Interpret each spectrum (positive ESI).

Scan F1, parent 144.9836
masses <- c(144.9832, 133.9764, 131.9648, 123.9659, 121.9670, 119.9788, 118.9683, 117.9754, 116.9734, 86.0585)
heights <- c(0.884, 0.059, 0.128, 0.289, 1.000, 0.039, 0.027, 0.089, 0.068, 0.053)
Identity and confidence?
Reads as inorganic or metal-containing ion. Retention 12.4 min.

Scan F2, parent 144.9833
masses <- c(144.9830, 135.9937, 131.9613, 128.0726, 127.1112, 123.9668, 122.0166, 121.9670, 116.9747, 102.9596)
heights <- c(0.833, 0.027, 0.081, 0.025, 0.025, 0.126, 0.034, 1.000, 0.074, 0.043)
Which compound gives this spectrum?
Reads as inorganic or metal-containing ion. Retention 12.4 min.

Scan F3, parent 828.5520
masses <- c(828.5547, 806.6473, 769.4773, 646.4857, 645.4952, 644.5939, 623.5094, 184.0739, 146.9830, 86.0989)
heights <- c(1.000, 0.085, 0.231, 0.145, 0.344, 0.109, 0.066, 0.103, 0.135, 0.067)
ion <- c("C46H80NNaO8P+ precursor", NA, NA, NA, NA, NA, NA, NA, "C2H5NaO4P+", NA)
What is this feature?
Tentative composition C46H80NNaO8P+. Retention 12.4 min.

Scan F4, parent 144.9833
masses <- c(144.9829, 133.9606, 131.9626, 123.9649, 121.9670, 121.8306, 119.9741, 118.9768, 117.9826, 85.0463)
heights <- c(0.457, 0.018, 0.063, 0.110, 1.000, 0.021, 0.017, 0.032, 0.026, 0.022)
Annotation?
Reads as inorganic or metal-containing ion. Retention 12.4 min.

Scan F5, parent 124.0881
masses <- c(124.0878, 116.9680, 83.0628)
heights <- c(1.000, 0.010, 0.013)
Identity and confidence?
Tentative composition C6H10N3+. A better scan would help confirm this. Retention 12.4 min.

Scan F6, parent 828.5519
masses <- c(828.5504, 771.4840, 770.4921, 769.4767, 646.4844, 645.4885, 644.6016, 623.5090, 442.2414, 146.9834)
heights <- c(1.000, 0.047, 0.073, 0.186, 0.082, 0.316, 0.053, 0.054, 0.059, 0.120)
ion <- c("C46H80NNaO8P+ precursor", NA, NA, NA, NA, NA, NA, NA, NA, "C2H5NaO4P+")
Best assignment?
Tentative composition C46H80NNaO8P+. A better scan would help confirm this. Retention 12.5 min.

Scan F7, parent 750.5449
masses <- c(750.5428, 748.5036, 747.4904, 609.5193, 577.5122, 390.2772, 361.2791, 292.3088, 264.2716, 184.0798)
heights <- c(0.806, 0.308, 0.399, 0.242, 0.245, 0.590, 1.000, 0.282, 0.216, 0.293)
ion <- c("C43H77NO7P+ precursor", NA, NA, NA, NA, "C20H41NO4P+", NA, NA, "C18H34N+", NA)
What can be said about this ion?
Tentative composition C43H77NO7P+. Likely class: Glycerophospholipids. Retention 12.5 min.

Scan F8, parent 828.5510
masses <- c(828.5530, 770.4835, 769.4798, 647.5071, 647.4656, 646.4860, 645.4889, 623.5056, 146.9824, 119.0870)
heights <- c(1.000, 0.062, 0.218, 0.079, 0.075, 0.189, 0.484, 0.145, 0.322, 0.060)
ion <- c("C46H80NNaO8P+ precursor", NA, "C43H71NaO8P+ (loss of C3H9N)", NA, NA, NA, NA, NA, "C2H5NaO4P+", "C9H11+")
Identity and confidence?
Tentative composition C46H80NNaO8P+. A better scan would help confirm this. Retention 12.5 min.

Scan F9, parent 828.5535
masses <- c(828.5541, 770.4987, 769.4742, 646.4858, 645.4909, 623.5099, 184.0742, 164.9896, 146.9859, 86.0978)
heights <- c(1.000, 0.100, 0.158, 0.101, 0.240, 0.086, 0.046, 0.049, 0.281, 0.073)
ion <- c("C46H80NNaO8P+ precursor", NA, NA, NA, NA, NA, NA, NA, "C4H4O4P+", "C5H12N+")
Identity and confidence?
Tentative composition C46H80NNaO8P+. Likely class: Glycerophospholipids. Retention 12.5 min.

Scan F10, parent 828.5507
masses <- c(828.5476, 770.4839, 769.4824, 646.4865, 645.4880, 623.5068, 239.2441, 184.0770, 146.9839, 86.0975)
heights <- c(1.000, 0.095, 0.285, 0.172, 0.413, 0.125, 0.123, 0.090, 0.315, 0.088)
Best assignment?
Mass differences fit C3H9N to 769.4824. Low-mass fragments fit 86.0975 C5H12N+. Retention 12.6 min.

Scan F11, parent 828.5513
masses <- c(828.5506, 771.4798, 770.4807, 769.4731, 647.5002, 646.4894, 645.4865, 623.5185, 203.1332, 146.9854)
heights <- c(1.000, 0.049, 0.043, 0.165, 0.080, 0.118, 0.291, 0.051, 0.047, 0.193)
ion <- c("C46H80NNaO8P+ precursor", NA, "C42H70NNaO8P+ (loss of C4H10)", NA, NA, NA, NA, NA, NA, "C4H4O4P+")
Identity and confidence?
Tentatively the lipid PC O-38:7;O (C46H80NO8P, [M+Na]+). Retention 12.6 min.

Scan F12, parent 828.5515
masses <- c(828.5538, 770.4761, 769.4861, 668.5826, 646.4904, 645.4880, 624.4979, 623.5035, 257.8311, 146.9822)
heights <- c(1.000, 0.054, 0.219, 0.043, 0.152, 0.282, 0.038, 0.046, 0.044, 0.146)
ion <- c("C46H80NNaO8P+ precursor", "C42H70NNaO8P+ (loss of C4H10)", "C43H71NaO8P+ (loss of C3H9N)", NA, NA, NA, NA, NA, NA, "C2H5NaO4P+")
What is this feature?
Tentative composition C46H80NNaO8P+. Retention 12.6 min.

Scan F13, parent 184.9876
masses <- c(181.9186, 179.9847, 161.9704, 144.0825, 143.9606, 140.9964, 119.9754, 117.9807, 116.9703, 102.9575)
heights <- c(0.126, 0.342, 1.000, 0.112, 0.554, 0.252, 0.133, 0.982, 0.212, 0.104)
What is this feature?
Reads as inorganic or metal-containing ion. Retention 12.8 min.

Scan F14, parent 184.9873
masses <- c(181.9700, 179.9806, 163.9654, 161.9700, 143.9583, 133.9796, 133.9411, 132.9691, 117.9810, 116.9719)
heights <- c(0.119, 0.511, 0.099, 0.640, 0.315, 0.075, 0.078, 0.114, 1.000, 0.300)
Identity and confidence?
Reads as inorganic or metal-containing ion. Retention 12.8 min.

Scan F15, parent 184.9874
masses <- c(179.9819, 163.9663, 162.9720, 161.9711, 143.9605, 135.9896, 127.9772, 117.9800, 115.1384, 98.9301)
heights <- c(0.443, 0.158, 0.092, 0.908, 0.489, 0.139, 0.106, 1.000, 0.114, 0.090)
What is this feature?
Reads as inorganic or metal-containing ion. Retention 12.8 min.

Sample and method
Organism: Mus musculus
Mass spectrometer: Bruker impact HD (Q-TOF)
Material: maternal brain
Time: embryonic day 17.5
Study: Maternal and fetal metabolites during MIA (mouse) Streptomycin/control E17.5
Accession: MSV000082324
